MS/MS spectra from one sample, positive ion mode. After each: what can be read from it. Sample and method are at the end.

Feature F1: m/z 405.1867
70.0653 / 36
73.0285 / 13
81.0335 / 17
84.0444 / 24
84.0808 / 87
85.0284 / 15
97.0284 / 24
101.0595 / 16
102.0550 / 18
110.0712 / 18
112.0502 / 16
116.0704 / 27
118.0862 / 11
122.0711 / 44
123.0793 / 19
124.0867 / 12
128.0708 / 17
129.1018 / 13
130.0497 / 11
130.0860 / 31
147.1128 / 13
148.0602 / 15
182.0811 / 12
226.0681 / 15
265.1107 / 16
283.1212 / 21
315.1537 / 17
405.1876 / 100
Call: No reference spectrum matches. Ranked ion formulas (unconfirmed): C18H25N6O5+ (96% of fragment height). Low-mass fragments fit 147.1128 C6H15N2O2+, 130.0497 C5H8NO3+, 128.0708 C6H10NO2+, 118.0862 C5H12NO2+, 116.0704 C5H10NO2+, 112.0502 C4H6N3O+, 102.0550 C4H8NO2+, 85.0284 C4H5O2+, 84.0808 C5H10N+, 84.0444 C4H6NO+, 73.0285 C3H5O2+, 70.0653 C4H8N+. Commonly read as 84.0808 (lysine or pipecolate immonium), 84.0444 (glutamate or glutamine fragment), 70.0653 (proline immonium), though other structures fit. Observed at 0.3 min.

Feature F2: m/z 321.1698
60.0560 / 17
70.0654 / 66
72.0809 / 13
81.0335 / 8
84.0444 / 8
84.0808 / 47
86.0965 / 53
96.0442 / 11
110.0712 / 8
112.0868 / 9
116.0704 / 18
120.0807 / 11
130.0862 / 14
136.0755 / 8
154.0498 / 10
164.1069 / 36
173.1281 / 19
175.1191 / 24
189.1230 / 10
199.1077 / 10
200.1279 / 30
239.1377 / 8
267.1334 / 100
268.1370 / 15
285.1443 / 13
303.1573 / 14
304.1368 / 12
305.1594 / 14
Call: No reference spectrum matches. No formula scored well. Low-mass fragments fit 120.0807 C8H10N+, 116.0704 C5H10NO2+, 86.0965 C5H12N+, 84.0808 C5H10N+, 84.0444 C4H6NO+, 72.0809 C4H10N+, 70.0654 C4H8N+. Commonly read as 86.0965 (leucine or isoleucine immonium), 84.0808 (lysine or pipecolate immonium), 70.0654 (proline immonium), though other structures fit. Observed at 0.5 min.

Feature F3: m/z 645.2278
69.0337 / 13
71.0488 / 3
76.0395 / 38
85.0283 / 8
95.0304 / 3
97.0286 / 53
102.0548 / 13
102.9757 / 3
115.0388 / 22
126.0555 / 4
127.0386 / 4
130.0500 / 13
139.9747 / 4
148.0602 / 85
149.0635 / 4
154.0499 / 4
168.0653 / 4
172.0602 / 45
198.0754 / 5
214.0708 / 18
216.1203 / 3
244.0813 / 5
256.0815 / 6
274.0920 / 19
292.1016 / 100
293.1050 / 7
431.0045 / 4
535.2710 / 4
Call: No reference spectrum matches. Ranked ion formulas (unconfirmed): C31H37N2O13+ (98% of fragment height). Low-mass fragments fit 130.0500 C5H8NO3+, 115.0388 C5H7O3+, 102.0548 C4H8NO2+, 97.0286 C5H5O2+, 85.0283 C4H5O2+, 76.0395 C2H6NO2+, 69.0337 C4H5O+. Observed at 0.6 min.

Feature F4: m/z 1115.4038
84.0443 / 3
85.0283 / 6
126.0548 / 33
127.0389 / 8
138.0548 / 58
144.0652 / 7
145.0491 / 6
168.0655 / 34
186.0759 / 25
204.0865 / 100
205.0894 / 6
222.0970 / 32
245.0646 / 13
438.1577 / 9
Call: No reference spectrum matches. No formula scored well. Low-mass fragments fit 144.0652 C6H10NO3+, 85.0283 C4H5O2+. Observed at 0.7 min.

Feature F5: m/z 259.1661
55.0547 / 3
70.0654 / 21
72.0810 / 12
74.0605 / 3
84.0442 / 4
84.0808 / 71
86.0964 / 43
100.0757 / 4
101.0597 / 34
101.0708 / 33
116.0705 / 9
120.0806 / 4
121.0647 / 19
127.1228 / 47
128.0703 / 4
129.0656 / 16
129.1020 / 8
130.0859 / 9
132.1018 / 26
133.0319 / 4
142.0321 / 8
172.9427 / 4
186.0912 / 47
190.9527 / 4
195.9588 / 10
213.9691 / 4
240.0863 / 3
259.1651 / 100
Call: C12H23N2O4+; most likely C12H22N2O4 as [M+H]+. No structure assigned. Observed at 0.8 min.
Peak formulas, by exact mass: 55.0547 = C4H7+ | 70.0654 = C4H8N+ | 72.0810 = C4H10N+ | 74.0605 = C3H8NO+ | 84.0442 = C4H6NO+ | 84.0808 = C5H10N+ | 86.0964 = C5H12N+ | 100.0757 = C5H10NO+ | 101.0597 = C5H9O2+ | 101.0708 = C4H9N2O+ | 116.0705 = C5H10NO2+ | 120.0806 = C8H10N+ | 121.0647 = C8H9O+ | 127.1228 = C7H15N2+ | 128.0703 = C6H10NO2+ | 129.0656 = C5H9N2O2+ | 129.1020 = C6H13N2O+ | 130.0859 = C6H12NO2+ | 132.1018 = C6H14NO2+ | 259.1651 = precursor

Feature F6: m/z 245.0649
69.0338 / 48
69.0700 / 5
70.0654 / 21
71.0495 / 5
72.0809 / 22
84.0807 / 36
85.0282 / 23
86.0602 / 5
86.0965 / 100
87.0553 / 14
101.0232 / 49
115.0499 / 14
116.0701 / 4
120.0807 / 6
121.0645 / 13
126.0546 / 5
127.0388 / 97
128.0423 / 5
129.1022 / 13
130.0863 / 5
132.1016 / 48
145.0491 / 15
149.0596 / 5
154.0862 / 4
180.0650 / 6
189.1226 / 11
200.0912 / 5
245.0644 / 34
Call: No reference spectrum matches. No formula scored well. Neutral losses: C6H8O6 to 69.0338. Low-mass fragments fit 115.0499 C4H7N2O2+, 101.0232 C4H5O3+, 87.0553 C3H7N2O+, 85.0282 C4H5O2+, 70.0654 C4H8N+, 69.0338 C4H5O+. Commonly read as 70.0654 (proline immonium), though other structures fit. Observed at 0.8 min.

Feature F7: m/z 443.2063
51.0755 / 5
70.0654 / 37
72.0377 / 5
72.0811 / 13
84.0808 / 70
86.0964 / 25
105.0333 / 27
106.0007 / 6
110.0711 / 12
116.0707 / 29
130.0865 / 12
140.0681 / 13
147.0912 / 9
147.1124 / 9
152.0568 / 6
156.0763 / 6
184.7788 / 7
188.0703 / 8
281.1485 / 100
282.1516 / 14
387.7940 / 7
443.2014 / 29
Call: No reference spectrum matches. No formula scored well. Low-mass fragments fit 156.0763 C6H10N3O2+, 147.1124 C6H15N2O2+, 147.0912 C9H11N2+, 130.0865 C6H12NO2+, 116.0707 C5H10NO2+, 86.0964 C5H12N+, 84.0808 C5H10N+, 72.0811 C4H10N+, 70.0654 C4H8N+. Commonly read as 86.0964 (leucine or isoleucine immonium), 84.0808 (lysine or pipecolate immonium), 70.0654 (proline immonium), though other structures fit. Observed at 1.0 min.

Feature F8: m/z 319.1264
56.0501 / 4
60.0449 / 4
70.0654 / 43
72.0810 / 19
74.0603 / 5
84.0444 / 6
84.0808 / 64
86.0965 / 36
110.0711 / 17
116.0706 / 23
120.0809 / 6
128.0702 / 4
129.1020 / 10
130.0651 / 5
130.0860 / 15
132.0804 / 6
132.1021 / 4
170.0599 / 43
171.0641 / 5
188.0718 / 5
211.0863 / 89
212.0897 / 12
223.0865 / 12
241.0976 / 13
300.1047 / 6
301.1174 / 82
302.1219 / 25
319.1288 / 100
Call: Ion formula probably C16H19N2O5+. Observed at 1.5 min.
Peak formulas, by exact mass: 56.0501 = C3H6N+ | 60.0449 = C2H6NO+ | 70.0654 = C4H8N+ | 72.0810 = C4H10N+ | 74.0603 = C3H8NO+ | 84.0444 = C4H6NO+ | 84.0808 = C5H10N+ | 86.0965 = C5H12N+ | 116.0706 = C5H10NO2+ | 120.0809 = C8H10N+ | 128.0702 = C6H10NO2+ | 129.1020 = C6H13N2O+ | 130.0651 = C9H8N+ | 130.0860 = C6H12NO2+ | 132.0804 = C9H10N+ | 132.1021 = C6H14NO2+ | 170.0599 = C11H8NO+ | 211.0863 = C13H11N2O+ | 223.0865 = C14H11N2O+ loss of C2H8O4 | 241.0976 = C14H13N2O2+ loss of C2H6O3 | 301.1174 = C16H17N2O4+ loss of H2O | 319.1288 = precursor

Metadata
Organism or sample type: Mus musculus
Instrument: Q Exactive
Preparation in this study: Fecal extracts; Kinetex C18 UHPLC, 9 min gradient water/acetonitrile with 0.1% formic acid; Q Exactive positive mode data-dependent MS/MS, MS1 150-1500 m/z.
Sample metadata: method: C18 UHPLC, Q Exactive, positive mode; strain: C57BL/6N; material: feces
Title: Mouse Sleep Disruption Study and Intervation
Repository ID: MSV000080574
